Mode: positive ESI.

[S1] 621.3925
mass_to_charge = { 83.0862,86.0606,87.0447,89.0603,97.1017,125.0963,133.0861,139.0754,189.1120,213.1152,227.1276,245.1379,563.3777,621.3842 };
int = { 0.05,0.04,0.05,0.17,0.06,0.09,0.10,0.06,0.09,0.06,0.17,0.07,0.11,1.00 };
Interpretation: Low-mass fragments fit 125.0963 C8H13O+, 97.1017 C7H13+, 89.0603 C4H9O2+, 87.0447 C4H7O2+, 86.0606 C4H8NO+, 83.0862 C6H11+. Often a marker: 89.0603 (polyethylene glycol unit); isomers are possible. No formula scored well. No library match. Elutes at 259 s.

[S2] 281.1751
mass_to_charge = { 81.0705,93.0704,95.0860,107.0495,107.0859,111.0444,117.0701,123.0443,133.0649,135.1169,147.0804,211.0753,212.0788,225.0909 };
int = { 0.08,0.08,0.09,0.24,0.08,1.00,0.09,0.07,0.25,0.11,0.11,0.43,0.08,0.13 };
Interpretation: Ion C16H25O4+, likely [M+H]+ of C16H24O4; structure open. Elutes at 256 s.
Annotated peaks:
147.0804 C10H11O+
135.1169 C10H15+
133.0649 C9H9O+
123.0443 C7H7O2+
117.0701 C9H9+
111.0444 C6H7O2+
107.0859 C8H11+
107.0495 C7H7O+
95.0860 C7H11+
93.0704 C7H9+
81.0705 C6H9+
Chance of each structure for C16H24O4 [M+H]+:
0.14 CC1CCCC=CC2CC(O)CC2C(O)C=CC(=O)O1
0.04 10-(4-hydroxyphenoxy)decanoic acid, O=C(O)CCCCCCCCCOc1ccc(O)cc1
0.82 none of these

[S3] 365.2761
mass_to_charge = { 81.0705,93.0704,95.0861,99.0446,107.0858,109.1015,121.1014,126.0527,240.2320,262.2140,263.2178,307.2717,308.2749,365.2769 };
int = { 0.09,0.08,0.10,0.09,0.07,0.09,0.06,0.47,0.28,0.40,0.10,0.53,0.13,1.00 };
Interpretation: Likely Lauramidopropyl betaine, CCCCCCCCCCCC(=O)NCCC[N+](C)(C)CC(=O)[O-] or a close isomer (C19H38N2O3, [M+Na]+). Elutes at 259 s.
Annotated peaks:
365.2769 C19H38N2NaO3+ precursor
307.2717 C17H36N2NaO+
262.2140 C15H29NNaO+
240.2320 C15H30NO+
126.0527 C4H9NNaO2+
121.1014 C9H13+
109.1015 C8H13+
107.0858 C8H11+
99.0446 C5H7O2+
95.0861 C7H11+
93.0704 C7H9+
81.0705 C6H9+
Chance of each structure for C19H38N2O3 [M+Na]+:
0.81 Lauramidopropyl betaine, CCCCCCCCCCCC(=O)NCCC[N+](C)(C)CC(=O)[O-]
0.19 none of these

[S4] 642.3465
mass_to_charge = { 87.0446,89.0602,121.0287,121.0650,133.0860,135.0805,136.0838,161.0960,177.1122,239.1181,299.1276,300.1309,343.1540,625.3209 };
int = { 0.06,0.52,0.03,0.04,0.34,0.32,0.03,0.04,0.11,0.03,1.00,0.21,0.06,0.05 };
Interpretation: Tentative composition C32H52NO12+. Elutes at 263 s.
Annotated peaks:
625.3209 C32H49O12+
343.1540 C20H23O5+
299.1276 C18H19O4+
89.0602 C4H9O2+
87.0446 C4H7O2+
Chance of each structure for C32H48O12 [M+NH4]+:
0.10 CC(C)(c1ccc(O)cc1)c1ccc(OC(=O)OCCOCCOCCOCCOCCOCCOCCOCCO)cc1 (in silico)
0.90 none of these

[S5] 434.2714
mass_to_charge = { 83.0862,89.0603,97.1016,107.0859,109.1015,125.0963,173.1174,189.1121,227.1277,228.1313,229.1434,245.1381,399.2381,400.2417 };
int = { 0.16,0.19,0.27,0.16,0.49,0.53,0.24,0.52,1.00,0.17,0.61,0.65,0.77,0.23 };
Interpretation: Low-mass fragments fit 173.1174 C9H17O3+, 125.0963 C8H13O+, 109.1015 C8H13+, 107.0859 C8H11+, 97.1016 C7H13+, 89.0603 C4H9O2+, 83.0862 C6H11+. Often a marker: 89.0603 (polyethylene glycol unit); isomers are possible. No formula scored well. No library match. Elutes at 259 s.

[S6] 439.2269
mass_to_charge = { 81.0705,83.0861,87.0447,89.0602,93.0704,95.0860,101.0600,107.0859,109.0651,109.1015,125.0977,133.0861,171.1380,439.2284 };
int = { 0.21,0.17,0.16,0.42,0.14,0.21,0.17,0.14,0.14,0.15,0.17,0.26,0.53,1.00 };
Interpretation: Low-mass fragments fit 109.1015 C8H13+, 109.0651 C7H9O+, 107.0859 C8H11+, 101.0600 C5H9O2+, 95.0860 C7H11+, 93.0704 C7H9+, 89.0602 C4H9O2+, 87.0447 C4H7O2+, 83.0861 C6H11+, 81.0705 C6H9+. Often a marker: 89.0602 (polyethylene glycol unit); isomers are possible. No formula scored well. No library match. Elutes at 255 s.

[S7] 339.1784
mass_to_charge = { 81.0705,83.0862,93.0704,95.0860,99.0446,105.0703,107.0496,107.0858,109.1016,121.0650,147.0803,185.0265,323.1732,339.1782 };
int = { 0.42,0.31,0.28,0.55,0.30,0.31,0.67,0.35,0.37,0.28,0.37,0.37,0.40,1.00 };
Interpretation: Tentative composition C16H28NaO6+. This ion alone may not settle the call. Elutes at 261 s.
Annotated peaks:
339.1782 C16H28NaO6+ precursor
147.0803 C10H11O+
121.0650 C8H9O+
109.1016 C8H13+
107.0858 C8H11+
107.0496 C7H7O+
105.0703 C8H9+
99.0446 C5H7O2+
95.0860 C7H11+
93.0704 C7H9+
83.0862 C6H11+
81.0705 C6H9+

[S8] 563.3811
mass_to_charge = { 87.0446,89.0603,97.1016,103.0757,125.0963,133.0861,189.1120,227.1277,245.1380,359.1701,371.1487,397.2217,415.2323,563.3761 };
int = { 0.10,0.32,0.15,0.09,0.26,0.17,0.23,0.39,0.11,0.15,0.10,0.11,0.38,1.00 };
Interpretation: Low-mass fragments fit 125.0963 C8H13O+, 103.0757 C5H11O2+, 97.1016 C7H13+, 89.0603 C4H9O2+, 87.0446 C4H7O2+. Often a marker: 89.0603 (polyethylene glycol unit); isomers are possible. No formula scored well. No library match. Elutes at 260 s.

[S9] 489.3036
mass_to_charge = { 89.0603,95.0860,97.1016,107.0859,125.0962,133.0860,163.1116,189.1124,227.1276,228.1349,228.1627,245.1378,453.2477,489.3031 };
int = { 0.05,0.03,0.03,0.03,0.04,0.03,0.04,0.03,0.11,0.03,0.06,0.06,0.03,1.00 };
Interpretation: Low-mass fragments fit 125.0962 C8H13O+, 107.0859 C8H11+, 97.1016 C7H13+, 95.0860 C7H11+, 89.0603 C4H9O2+. Often a marker: 89.0603 (polyethylene glycol unit); isomers are possible. No formula scored well. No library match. Elutes at 264 s.

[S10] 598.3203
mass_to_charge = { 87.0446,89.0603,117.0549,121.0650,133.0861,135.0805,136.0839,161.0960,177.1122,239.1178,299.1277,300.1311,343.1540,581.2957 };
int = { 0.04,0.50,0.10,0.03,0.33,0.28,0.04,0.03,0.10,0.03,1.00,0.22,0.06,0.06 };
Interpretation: Low-mass fragments fit 117.0549 C5H9O3+, 89.0603 C4H9O2+. Often a marker: 89.0603 (polyethylene glycol unit); isomers are possible. No formula scored well. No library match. Elutes at 262 s.

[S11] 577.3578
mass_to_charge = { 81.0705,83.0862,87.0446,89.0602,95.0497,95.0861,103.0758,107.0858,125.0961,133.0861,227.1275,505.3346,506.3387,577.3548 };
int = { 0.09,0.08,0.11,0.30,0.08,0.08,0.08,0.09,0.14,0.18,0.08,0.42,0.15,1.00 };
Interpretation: Low-mass fragments fit 125.0961 C8H13O+, 107.0858 C8H11+, 103.0758 C5H11O2+, 95.0861 C7H11+, 95.0497 C6H7O+, 89.0602 C4H9O2+, 87.0446 C4H7O2+, 83.0862 C6H11+, 81.0705 C6H9+. Often a marker: 89.0602 (polyethylene glycol unit); isomers are possible. No formula scored well. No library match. Elutes at 257 s.

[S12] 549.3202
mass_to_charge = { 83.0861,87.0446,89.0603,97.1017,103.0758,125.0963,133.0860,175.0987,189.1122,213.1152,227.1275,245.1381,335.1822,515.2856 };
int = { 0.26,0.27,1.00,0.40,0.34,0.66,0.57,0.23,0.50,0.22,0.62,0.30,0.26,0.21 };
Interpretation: Low-mass fragments fit 125.0963 C8H13O+, 103.0758 C5H11O2+, 97.1017 C7H13+, 89.0603 C4H9O2+, 87.0446 C4H7O2+, 83.0861 C6H11+. Often a marker: 89.0603 (polyethylene glycol unit); isomers are possible. Ranked ion formulas (unconfirmed): C26H49N2O8S+ (88% of fragment height). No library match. Elutes at 258 s.

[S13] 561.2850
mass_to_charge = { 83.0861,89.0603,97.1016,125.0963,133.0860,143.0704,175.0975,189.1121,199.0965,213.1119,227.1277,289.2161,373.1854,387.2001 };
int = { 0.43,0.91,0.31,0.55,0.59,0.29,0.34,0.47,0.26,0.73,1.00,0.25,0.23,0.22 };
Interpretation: Tentative composition C27H41N6O5S+. This spectrum alone may not be enough to confirm it. Elutes at 265 s.
Annotated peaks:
387.2001 C23H31O3S+
373.1854 C22H29O3S+
289.2161 C19H29O2+
227.1277 C12H19O4+
213.1119 C11H17O4+
189.1121 C9H17O4+
143.0704 C7H11O3+
125.0963 C8H13O+
97.1016 C7H13+
83.0861 C6H11+

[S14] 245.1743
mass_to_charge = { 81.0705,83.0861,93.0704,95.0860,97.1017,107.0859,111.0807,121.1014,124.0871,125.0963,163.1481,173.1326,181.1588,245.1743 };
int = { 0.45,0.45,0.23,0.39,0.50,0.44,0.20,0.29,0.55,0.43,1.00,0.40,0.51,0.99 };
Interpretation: [M+H]+ of C13H24O4; a weak lead is Brassylic acid, O=C(O)CCCCCCCCCCCC(=O)O or something close to it. Elutes at 260 s.
Annotated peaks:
245.1743 C13H25O4+ precursor
181.1588 C12H21O+
173.1326 C13H17+
163.1481 C12H19+
125.0963 C8H13O+
121.1014 C9H13+
111.0807 C7H11O+
107.0859 C8H11+
97.1017 C7H13+
95.0860 C7H11+
93.0704 C7H9+
83.0861 C6H11+
81.0705 C6H9+
Chance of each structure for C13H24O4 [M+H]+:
0.51 Brassylic acid, O=C(O)CCCCCCCCCCCC(=O)O
0.49 none of these

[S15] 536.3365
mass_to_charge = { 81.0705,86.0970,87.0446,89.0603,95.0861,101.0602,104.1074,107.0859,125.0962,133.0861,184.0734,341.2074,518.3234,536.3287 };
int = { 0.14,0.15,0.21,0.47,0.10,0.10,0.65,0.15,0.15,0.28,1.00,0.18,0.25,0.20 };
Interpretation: Tentatively the lipid LPC 18:2;O (C26H50NO8P, [M+H]+). A better scan would help confirm this. Elutes at 266 s.
Annotated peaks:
518.3234 C26H49NO7P+
184.0734 C5H15NO4P+
125.0962 C8H13O+
107.0859 C8H11+
104.1074 C5H14NO+
101.0602 C5H9O2+
95.0861 C7H11+
89.0603 C4H9O2+
87.0446 C4H7O2+
86.0970 C5H12N+
81.0705 C6H9+

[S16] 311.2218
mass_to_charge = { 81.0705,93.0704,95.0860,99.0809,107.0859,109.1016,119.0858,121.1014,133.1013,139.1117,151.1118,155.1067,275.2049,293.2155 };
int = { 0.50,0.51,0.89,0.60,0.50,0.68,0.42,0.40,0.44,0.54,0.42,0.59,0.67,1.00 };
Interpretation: Ion formula C18H31O4+; adduct and structure open. Elutes at 256 s.
Annotated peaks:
155.1067 C9H15O2+
151.1118 C10H15O+
139.1117 C9H15O+
121.1014 C9H13+
119.0858 C9H11+
109.1016 C8H13+
107.0859 C8H11+
99.0809 C6H11O+
95.0860 C7H11+
93.0704 C7H9+
81.0705 C6H9+

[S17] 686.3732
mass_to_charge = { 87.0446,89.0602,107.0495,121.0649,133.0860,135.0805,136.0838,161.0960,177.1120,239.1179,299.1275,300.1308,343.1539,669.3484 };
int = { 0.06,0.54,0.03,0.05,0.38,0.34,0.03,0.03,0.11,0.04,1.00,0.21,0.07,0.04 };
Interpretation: Tentative composition C34H56NO13+. Elutes at 263 s.
Annotated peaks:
343.1539 C20H23O5+
299.1275 C18H19O4+
121.0649 C8H9O+
89.0602 C4H9O2+
87.0446 C4H7O2+

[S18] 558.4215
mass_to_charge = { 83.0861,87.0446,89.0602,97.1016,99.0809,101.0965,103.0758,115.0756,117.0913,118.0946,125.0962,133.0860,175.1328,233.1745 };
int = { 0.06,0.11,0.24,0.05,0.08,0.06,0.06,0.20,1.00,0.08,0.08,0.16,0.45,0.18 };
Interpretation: [M+NH4]+ of C27H56O10; a weak lead is PPG (9), CC(O)COC(C)COC(C)COC(C)COC(C)COC(C)COC(C)COC(C)COC(C)CO or something close to it. Elutes at 258 s.
Annotated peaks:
233.1745 C12H25O4+
175.1328 C9H19O3+
125.0962 C8H13O+
117.0913 C6H13O2+
115.0756 C6H11O2+
103.0758 C5H11O2+
101.0965 C6H13O+
99.0809 C6H11O+
97.1016 C7H13+
89.0602 C4H9O2+
87.0446 C4H7O2+
83.0861 C6H11+
Chance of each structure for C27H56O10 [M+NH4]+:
0.35 PPG (9), CC(O)COC(C)COC(C)COC(C)COC(C)COC(C)COC(C)COC(C)COC(C)CO
0.65 none of these

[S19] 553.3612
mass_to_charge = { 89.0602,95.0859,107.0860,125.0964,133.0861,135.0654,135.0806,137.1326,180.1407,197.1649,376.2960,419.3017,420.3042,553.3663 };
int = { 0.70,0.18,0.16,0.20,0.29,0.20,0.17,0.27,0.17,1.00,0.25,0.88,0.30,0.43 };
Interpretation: Low-mass fragments fit 137.1326 C10H17+, 125.0964 C8H13O+, 107.0860 C8H11+, 95.0859 C7H11+, 89.0602 C4H9O2+. Often a marker: 89.0602 (polyethylene glycol unit); isomers are possible. Ranked ion formulas (unconfirmed): C26H54N2O8P+ (87% of fragment height). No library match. Elutes at 266 s.

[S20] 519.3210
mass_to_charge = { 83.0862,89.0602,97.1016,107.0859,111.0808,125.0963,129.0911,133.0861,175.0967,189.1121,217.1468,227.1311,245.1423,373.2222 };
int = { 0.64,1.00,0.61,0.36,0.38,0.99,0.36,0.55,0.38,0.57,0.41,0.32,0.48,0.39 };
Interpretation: Low-mass fragments fit 129.0911 C7H13O2+, 125.0963 C8H13O+, 111.0808 C7H11O+, 107.0859 C8H11+, 97.1016 C7H13+, 89.0602 C4H9O2+, 83.0862 C6H11+. Often a marker: 89.0602 (polyethylene glycol unit); isomers are possible. No formula scored well. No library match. Elutes at 260 s.

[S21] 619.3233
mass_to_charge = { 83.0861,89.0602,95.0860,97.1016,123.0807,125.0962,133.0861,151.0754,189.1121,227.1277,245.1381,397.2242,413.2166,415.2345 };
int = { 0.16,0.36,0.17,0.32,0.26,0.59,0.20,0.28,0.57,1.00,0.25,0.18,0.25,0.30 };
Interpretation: Low-mass fragments fit 125.0962 C8H13O+, 123.0807 C8H11O+, 97.1016 C7H13+, 95.0860 C7H11+, 89.0602 C4H9O2+, 83.0861 C6H11+. Often a marker: 89.0602 (polyethylene glycol unit); isomers are possible. Ranked ion formulas (unconfirmed): C30H52O11P+ (96% of fragment height); C35H48NaO8+ (96% of fragment height). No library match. Elutes at 265 s.

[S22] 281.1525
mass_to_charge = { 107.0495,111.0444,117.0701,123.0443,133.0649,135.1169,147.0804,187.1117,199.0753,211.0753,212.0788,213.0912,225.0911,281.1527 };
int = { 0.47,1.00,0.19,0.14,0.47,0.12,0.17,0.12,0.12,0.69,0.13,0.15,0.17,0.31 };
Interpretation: Ion C19H21O2+, likely [M+H]+ of C19H20O2; structure open. Elutes at 258 s.
Annotated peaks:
281.1527 C19H21O2+ precursor
225.0911 C15H13O2+
213.0912 C14H13O2+
211.0753 C14H11O2+
199.0753 C13H11O2+
187.1117 C13H15O+
147.0804 C10H11O+
135.1169 C10H15+
133.0649 C9H9O+
123.0443 C7H7O2+
117.0701 C9H9+
111.0444 C6H7O2+
107.0495 C7H7O+
Chance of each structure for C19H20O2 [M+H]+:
0.48 Oc1ccc2cc1Oc1ccc(cc1)CCCC=CCC2
0.52 none of these

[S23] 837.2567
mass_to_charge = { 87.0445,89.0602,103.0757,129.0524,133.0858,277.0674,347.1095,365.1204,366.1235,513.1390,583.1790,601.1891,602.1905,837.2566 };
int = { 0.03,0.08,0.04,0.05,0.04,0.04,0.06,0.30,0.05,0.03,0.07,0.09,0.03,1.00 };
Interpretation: Ion C40H46NaO18+, likely [M+Na]+ of C40H46O18; structure open. This ion alone may not settle the call. Elutes at 263 s.
Annotated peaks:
837.2566 C40H46NaO18+ precursor
583.1790 C28H32NaO12+
365.1204 C16H22NaO8+
347.1095 C16H20NaO7+
129.0524 C4H10NaO3+
103.0757 C5H11O2+
89.0602 C4H9O2+
87.0445 C4H7O2+

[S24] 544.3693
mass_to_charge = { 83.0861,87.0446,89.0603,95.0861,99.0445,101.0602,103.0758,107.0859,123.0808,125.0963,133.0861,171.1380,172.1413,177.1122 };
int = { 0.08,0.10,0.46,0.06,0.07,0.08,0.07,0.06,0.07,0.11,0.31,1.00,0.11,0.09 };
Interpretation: Tentative composition C25H54NO11+. Elutes at 258 s.
Annotated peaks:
171.1380 C10H19O2+
125.0963 C8H13O+
123.0808 C8H11O+
107.0859 C8H11+
103.0758 C5H11O2+
101.0602 C5H9O2+
99.0445 C5H7O2+
95.0861 C7H11+
89.0603 C4H9O2+
87.0446 C4H7O2+
83.0861 C6H11+
Chance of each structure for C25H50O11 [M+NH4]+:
0.07 CCCCCCCC(=O)OCCOCCOCCOCC(O)COCCOCCOCCOCCO (in silico)
0.03 CCCCCCCC(=O)OCCOCC(O)COCCOCCOCCOCCOCCOCCO (in silico)
0.90 none of these

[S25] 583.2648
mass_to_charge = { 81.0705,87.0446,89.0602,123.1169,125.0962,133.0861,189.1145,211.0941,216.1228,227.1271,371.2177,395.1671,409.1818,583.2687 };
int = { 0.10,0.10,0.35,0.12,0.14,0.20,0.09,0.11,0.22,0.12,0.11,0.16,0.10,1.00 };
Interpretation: Low-mass fragments fit 125.0962 C8H13O+, 123.1169 C9H15+, 89.0602 C4H9O2+, 87.0446 C4H7O2+, 81.0705 C6H9+. Often a marker: 89.0602 (polyethylene glycol unit); isomers are possible. No formula scored well. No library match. Elutes at 266 s.

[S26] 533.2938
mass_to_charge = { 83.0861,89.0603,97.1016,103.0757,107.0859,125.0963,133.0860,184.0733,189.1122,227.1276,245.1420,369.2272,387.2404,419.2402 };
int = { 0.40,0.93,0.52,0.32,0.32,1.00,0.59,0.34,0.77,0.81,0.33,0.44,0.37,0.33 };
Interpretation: Low-mass fragments fit 125.0963 C8H13O+, 107.0859 C8H11+, 103.0757 C5H11O2+, 97.1016 C7H13+, 89.0603 C4H9O2+, 83.0861 C6H11+. Often a marker: 89.0603 (polyethylene glycol unit); isomers are possible. No formula scored well. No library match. Elutes at 259 s.

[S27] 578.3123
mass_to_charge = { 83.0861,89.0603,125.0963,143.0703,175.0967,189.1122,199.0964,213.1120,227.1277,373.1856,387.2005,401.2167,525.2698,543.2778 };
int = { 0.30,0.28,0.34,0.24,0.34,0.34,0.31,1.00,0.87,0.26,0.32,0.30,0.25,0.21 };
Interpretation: Losses from the precursor: H2O + NH3 to 543.2778. Low-mass fragments fit 143.0703 C7H11O3+, 125.0963 C8H13O+, 89.0603 C4H9O2+, 83.0861 C6H11+. Often a marker: 89.0603 (polyethylene glycol unit); isomers are possible. No formula scored well. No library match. Elutes at 265 s.

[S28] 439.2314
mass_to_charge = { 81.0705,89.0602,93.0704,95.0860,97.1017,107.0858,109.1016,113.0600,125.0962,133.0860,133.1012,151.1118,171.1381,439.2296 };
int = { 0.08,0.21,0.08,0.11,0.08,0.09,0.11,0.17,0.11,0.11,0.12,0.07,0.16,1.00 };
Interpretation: Tentative composition C21H36NaO8+. This ion alone may not settle the call. Elutes at 261 s.
Annotated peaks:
439.2296 C21H36NaO8+ precursor
171.1381 C10H19O2+
151.1118 C10H15O+
125.0962 C8H13O+
113.0600 C6H9O2+
109.1016 C8H13+
107.0858 C8H11+
97.1017 C7H13+
95.0860 C7H11+
93.0704 C7H9+
89.0602 C4H9O2+
81.0705 C6H9+

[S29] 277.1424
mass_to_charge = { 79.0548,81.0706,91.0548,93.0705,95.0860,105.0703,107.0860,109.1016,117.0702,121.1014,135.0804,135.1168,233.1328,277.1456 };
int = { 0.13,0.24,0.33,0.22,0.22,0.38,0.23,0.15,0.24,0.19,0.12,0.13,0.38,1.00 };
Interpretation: Low-mass fragments fit 135.1168 C10H15+, 121.1014 C9H13+, 117.0702 C9H9+, 109.1016 C8H13+, 107.0860 C8H11+, 105.0703 C8H9+, 95.0860 C7H11+, 93.0705 C7H9+, 91.0548 C7H7+, 81.0706 C6H9+, 79.0548 C6H7+. Often a marker: 91.0548 (benzyl or tropylium); isomers are possible. No formula scored well. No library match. Elutes at 255 s.

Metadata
Source given for the study: environmental samples
MS platform: Q Exactive
Preparation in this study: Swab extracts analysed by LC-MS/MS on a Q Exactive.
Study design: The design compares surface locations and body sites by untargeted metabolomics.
Area: back
Material: car surface swab
Study: MS Human habitat Group 3
Repository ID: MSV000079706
